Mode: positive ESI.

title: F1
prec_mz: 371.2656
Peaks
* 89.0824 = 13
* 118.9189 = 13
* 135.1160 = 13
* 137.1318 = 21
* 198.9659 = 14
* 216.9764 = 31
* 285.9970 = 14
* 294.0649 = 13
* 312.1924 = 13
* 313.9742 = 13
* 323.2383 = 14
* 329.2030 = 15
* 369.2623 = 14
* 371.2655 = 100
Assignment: Mass differences fit C3H9N to 312.1924. tR 514 s.

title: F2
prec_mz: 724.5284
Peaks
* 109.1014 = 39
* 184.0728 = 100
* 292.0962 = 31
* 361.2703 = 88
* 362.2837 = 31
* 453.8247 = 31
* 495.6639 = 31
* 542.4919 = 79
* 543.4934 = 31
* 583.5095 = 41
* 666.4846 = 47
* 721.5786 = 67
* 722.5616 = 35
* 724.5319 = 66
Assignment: Tentative composition C41H75NO7P+. tR 511 s.

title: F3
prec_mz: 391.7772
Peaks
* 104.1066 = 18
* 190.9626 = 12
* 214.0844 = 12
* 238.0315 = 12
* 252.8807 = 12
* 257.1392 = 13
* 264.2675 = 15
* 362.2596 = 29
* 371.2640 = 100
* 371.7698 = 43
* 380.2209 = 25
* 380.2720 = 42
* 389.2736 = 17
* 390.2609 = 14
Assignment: Mass differences fit HF to 371.7698. tR 521 s.

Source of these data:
MS platform: maXis
Run type: blank
Project: CalTech murine model autism study
